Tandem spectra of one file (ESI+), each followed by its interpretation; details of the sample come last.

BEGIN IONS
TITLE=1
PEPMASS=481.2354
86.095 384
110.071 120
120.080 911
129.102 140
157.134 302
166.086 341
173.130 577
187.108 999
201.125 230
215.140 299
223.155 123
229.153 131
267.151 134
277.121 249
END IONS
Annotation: By mass alone: 129.102 C6H13N2O+, 120.080 C8H10N+, 110.071 C5H8N3+, 86.095 C5H12N+. RT 4.1 min.

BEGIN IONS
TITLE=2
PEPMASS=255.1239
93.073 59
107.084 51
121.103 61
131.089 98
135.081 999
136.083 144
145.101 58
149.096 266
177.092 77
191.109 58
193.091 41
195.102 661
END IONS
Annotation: Mass differences fit C2H4O2 to 195.102. By mass alone: 149.096 C10H13O+, 145.101 C11H13+. RT 5.0 min.

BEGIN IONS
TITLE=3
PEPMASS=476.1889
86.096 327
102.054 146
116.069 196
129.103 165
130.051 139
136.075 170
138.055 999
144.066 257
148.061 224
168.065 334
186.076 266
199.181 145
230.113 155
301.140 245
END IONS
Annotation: Likely (anNAM)-Ae, CC(=O)NC1C2OCC(O2)C(O)C1OC(C)C(=O)NC(C)C(=O)NC(CCC(=O)O)C(=O)O or a close isomer (C19H29N3O11, [M+H]+). RT 3.4 min.
Assigned peaks: 86.096 = C5H12N+ | 102.054 = C4H8NO2+ | 116.069 = C5H10NO2+ | 136.075 = C8H10NO+ | 138.055 = C7H8NO2+ | 144.066 = C6H10NO3+ | 148.061 = C5H10NO4+ | 168.065 = C8H10NO3+ | 186.076 = C8H12NO4+ | 230.113 = C9H16N3O4+ | 301.140 = C16H19N3O3+•
Structure candidates for C19H29N3O11 [M+H]+, most likely first: (anNAM)-Ae, CC(=O)NC1C2OCC(O2)C(O)C1OC(C)C(=O)NC(C)C(=O)NC(CCC(=O)O)C(=O)O: 32% | something else: 68%

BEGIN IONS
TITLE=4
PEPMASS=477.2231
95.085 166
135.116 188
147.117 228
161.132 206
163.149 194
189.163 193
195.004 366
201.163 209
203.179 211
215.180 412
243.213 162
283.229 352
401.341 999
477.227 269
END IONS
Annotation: By mass alone: 161.132 C12H17+, 135.116 C10H15+, 95.085 C7H11+. RT 6.1 min.

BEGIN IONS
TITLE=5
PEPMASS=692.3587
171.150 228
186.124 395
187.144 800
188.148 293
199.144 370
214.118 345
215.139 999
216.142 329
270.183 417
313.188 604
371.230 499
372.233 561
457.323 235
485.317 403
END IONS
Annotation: Unassigned. RT 4.1 min.

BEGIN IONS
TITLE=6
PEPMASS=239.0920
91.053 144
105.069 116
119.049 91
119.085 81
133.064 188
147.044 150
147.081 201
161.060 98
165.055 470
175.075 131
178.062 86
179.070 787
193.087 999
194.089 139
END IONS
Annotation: C12H15O5+; most likely C12H14O5 as [M+H]+. No structure assigned. RT 4.3 min.
Assigned peaks: 91.053 = C7H7+ | 105.069 = C8H9+ | 119.049 = C8H7O+ | 119.085 = C9H11+ | 133.064 = C9H9O+ | 147.044 = C9H7O2+ | 147.081 = C10H11O+ | 161.060 = C10H9O2+ | 165.055 = C9H9O3+ | 175.075 = C11H11O2+ | 179.070 = C10H11O3+
Structure candidates for C12H14O5 [M+H]+, most likely first: 3-carboxy-4-methyl-5-propylene-2-furanpropanoic acid, CC=Cc1oc(CCC(=O)O)c(C(=O)O)c1C: 40% | 3,4-dimethyl-5-carboxyethyl-2-furanacrylic acid, Cc1c(C=CC(=O)O)oc(CCC(=O)O)c1C: 5% | something else: 55%

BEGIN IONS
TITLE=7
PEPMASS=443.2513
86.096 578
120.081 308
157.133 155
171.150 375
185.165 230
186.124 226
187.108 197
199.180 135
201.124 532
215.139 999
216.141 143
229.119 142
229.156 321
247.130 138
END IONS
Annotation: C20H35N4O7+; most likely C20H34N4O7 as [M+H]+. No structure assigned. A better scan would help confirm this. RT 3.8 min.
Assigned peaks: 86.096 = C5H12N+ | 120.081 = C8H10N+ | 157.133 = C8H17N2O+ | 185.165 = C10H21N2O+ | 187.108 = C8H15N2O3+ | 199.180 = C11H23N2O+ | 215.139 = C10H19N2O3+ | 229.119 = C13H15N3O+• | 229.156 = C14H19N3+• | 247.130 = C13H17N3O2+•

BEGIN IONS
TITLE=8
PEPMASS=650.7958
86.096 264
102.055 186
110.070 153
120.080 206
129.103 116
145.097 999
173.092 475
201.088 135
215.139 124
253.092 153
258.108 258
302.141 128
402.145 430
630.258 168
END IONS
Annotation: By mass alone: 145.097 C6H13N2O2+, 120.080 C8H10N+, 110.070 C5H8N3+, 102.055 C4H8NO2+, 86.096 C5H12N+. RT 3.9 min.

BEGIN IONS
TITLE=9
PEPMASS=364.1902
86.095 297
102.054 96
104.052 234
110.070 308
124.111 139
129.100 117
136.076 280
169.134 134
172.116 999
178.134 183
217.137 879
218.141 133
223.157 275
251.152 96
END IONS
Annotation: By mass alone: 169.134 C9H17N2O+, 110.070 C5H8N3+, 102.054 C4H8NO2+, 86.095 C5H12N+. RT 3.3 min.

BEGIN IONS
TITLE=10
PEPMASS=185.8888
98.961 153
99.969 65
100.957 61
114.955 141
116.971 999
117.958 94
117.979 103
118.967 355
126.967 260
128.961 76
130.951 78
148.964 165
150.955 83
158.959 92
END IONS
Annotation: Reads as inorganic or metal-containing ion. RT 12.6 min.

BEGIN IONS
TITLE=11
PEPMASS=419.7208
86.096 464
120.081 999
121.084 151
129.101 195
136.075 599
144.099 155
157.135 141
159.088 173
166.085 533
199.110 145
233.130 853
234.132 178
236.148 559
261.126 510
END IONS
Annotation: By mass alone: 136.075 C8H10NO+, 120.081 C8H10N+, 86.096 C5H12N+. RT 4.5 min.

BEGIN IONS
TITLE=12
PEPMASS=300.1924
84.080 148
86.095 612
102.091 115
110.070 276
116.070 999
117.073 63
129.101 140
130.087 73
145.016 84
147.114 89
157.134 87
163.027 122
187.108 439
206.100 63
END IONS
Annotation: Ion formula probably C14H26N3O4+. RT 3.2 min.
Assigned peaks: 84.080 = C5H10N+ | 102.091 = C5H12NO+ | 110.070 = C5H8N3+ | 116.070 = C5H10NO2+ | 129.101 = C6H13N2O+ | 130.087 = C6H12NO2+ | 157.134 = C8H17N2O+ | 163.027 = C8H5NO3+• | 187.108 = C8H15N2O3+
Structure candidates for C14H25N3O4 [M+H]+, most likely first: Leu-Ala-Pro, CC(C)CC(N)C(=O)NC(C)C(=O)N1CCCC1C(=O)O: 29% | Ile-Ala-Pro, CCC(C)C(N)C(=O)NC(C)C(=O)N1CCCC1C(=O)O: 13% | Ala-Ile-Pro, CCC(C)C(NC(=O)C(C)N)C(=O)N1CCCC1C(=O)O: 8% | Ala-Leu-Pro, CC(C)CC(NC(=O)C(C)N)C(=O)N1CCCC1C(=O)O: 6% | something else: 44%

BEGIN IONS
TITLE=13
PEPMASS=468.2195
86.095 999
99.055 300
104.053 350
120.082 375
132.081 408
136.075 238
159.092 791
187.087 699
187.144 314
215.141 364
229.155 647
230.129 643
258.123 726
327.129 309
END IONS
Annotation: By mass alone: 132.081 C9H10N+, 99.055 C4H7N2O+, 86.095 C5H12N+. RT 4.1 min.

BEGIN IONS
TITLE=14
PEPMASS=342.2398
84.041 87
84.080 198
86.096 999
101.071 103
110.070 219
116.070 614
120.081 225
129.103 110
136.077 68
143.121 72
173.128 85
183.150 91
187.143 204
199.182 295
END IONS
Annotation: C17H32N3O4+; most likely C17H31N3O4 as [M+H]+. No structure assigned. A better scan would help confirm this. RT 3.9 min.
Assigned peaks: 84.080 = C5H10N+ | 86.096 = C5H12N+ | 101.071 = C4H9N2O+ | 110.070 = C5H8N3+ | 116.070 = C5H10NO2+ | 120.081 = C8H10N+ | 129.103 = C6H13N2O+ | 173.128 = C8H17N2O2+ | 187.143 = C9H19N2O2+

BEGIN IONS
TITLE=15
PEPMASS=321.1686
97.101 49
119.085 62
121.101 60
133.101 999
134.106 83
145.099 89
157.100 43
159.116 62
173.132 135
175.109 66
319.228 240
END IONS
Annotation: By mass alone: 173.132 C13H17+, 159.116 C12H15+, 133.101 C10H13+, 121.101 C9H13+, 119.085 C9H11+. RT 5.1 min.

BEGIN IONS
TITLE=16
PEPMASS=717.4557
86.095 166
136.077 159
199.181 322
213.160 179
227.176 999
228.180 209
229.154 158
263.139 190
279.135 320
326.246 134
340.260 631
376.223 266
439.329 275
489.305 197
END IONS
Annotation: C37H61N6O8+; most likely C37H60N6O8 as [M+H]+. No structure assigned. RT 4.5 min.

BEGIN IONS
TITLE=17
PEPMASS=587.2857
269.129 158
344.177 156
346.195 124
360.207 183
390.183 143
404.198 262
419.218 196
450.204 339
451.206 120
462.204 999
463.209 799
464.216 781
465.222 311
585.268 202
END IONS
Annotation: C33H39N4O6+; most likely C33H38N4O6 as [M+H]+. No structure assigned. Likely class: Tetrapyrroles and derivatives. RT 5.0 min.
Assigned peaks: 344.177 = C24H24O2+• | 346.195 = C15H28N3O6+ | 390.183 = C28H24NO+ | 419.218 = C22H31N2O6+ | 450.204 = C30H28NO3+ | 462.204 = C31H28NO3+ | 464.216 = C26H30N3O5+
Structure candidates for C33H38N4O6 [M+H]+, most likely first: C=CC1=C(C)C(=O)NC1=CC1=NC(=Cc2[nH]c(CC3NC(=O)C(CC)=C3C)c(C)c2CCC(=O)O)C(CCC(=O)O)=C1C (in silico): 12% | something else: 88%

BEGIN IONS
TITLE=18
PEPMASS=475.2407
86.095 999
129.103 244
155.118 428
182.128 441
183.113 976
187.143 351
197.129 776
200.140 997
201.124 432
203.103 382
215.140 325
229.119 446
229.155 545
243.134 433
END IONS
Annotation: Ion formula probably C20H35N4O9+. This spectrum alone may not be enough to confirm it. RT 3.7 min.
Assigned peaks: 86.095 = C5H12N+ | 155.118 = C8H15N2O+ | 182.128 = C9H16N3O+ | 187.143 = C9H19N2O2+ | 201.124 = C9H17N2O3+ | 203.103 = C8H15N2O4+ | 243.134 = C11H19N2O4+

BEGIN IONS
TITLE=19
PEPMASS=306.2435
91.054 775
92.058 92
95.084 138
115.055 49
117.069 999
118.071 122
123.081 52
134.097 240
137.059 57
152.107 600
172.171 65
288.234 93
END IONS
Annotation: By mass alone: 117.069 C9H9+, 91.054 C7H7+. RT 6.5 min.

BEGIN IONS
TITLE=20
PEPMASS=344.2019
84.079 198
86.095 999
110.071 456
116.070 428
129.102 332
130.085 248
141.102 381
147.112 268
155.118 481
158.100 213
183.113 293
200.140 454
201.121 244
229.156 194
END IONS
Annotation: By mass alone: 147.112 C6H15N2O2+, 141.102 C7H13N2O+, 129.102 C6H13N2O+, 116.070 C5H10NO2+, 110.071 C5H8N3+, 86.095 C5H12N+. RT 3.4 min.

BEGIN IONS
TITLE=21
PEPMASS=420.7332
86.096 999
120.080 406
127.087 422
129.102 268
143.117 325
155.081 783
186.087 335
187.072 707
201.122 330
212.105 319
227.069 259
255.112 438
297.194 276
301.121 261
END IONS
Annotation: By mass alone: 129.102 C6H13N2O+, 127.087 C6H11N2O+, 120.080 C8H10N+, 86.096 C5H12N+. RT 3.7 min.

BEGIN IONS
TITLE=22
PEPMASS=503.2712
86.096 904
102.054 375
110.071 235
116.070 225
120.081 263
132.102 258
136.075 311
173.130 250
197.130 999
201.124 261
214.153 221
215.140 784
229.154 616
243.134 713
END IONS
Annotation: By mass alone: 132.102 C6H14NO2+, 120.081 C8H10N+, 116.070 C5H10NO2+, 110.071 C5H8N3+, 102.054 C4H8NO2+, 86.096 C5H12N+. RT 4.0 min.

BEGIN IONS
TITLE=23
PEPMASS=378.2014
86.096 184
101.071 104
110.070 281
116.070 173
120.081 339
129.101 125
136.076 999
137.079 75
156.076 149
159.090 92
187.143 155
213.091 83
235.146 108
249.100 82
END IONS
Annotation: By mass alone: 156.076 C6H10N3O2+, 116.070 C5H10NO2+, 110.070 C5H8N3+, 101.071 C4H9N2O+, 86.096 C5H12N+. RT 3.4 min.

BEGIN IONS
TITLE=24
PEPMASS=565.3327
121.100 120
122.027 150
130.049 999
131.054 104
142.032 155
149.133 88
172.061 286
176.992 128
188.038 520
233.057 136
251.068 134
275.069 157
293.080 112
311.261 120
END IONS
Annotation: C30H49N2O6S+; most likely C30H48N2O6S as [M+H]+. No structure assigned. RT 7.2 min.
Assigned peaks: 121.100 = C9H13+ | 122.027 = C3H8NO2S+ | 130.049 = C5H8NO3+ | 142.032 = C6H8NOS+ | 172.061 = C7H10NO4+ | 311.261 = C22H33N+•
Structure candidates for C30H48N2O6S [M+H]+, most likely first: CC(=O)NC(CCC(=O)NC(CSCC=C(C)CCC=C(C)CCC=C(C)CCC=C(C)C)C(=O)O)C(=O)O (in silico): 16% | something else: 84%

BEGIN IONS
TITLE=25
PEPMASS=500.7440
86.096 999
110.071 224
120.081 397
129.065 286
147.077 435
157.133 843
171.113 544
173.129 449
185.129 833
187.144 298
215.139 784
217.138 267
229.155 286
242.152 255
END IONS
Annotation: By mass alone: 157.133 C8H17N2O+, 129.065 C5H9N2O2+, 120.081 C8H10N+, 86.096 C5H12N+. RT 3.8 min.

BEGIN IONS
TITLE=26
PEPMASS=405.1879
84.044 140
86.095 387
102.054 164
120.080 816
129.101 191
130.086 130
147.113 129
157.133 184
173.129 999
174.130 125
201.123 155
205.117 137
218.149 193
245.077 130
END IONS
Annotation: By mass alone: 157.133 C8H17N2O+, 130.086 C6H12NO2+, 120.080 C8H10N+, 102.054 C4H8NO2+, 86.095 C5H12N+, 84.044 C4H6NO+. RT 3.3 min.

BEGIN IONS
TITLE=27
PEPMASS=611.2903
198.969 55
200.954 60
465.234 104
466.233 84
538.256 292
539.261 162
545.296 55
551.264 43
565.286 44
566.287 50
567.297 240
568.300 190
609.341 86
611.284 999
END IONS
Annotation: Ion formula probably C35H39N4O6+. A better scan would help confirm this. RT 7.0 min.

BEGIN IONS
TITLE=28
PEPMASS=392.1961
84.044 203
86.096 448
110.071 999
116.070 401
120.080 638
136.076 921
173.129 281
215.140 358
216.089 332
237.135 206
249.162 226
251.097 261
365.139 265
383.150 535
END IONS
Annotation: By mass alone: 136.076 C8H10NO+, 120.080 C8H10N+, 116.070 C5H10NO2+, 110.071 C5H8N3+, 86.096 C5H12N+, 84.044 C4H6NO+. RT 3.7 min.

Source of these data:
Organism: Kyphosus hawaiiensis
Mass spectrometer: maXis
Preparation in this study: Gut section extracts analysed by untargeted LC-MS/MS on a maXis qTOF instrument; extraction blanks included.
Sample: material: gut (foregut or midgut); setting: farmed; treatment: mixed Sargassum and Gracilaria diet
Project: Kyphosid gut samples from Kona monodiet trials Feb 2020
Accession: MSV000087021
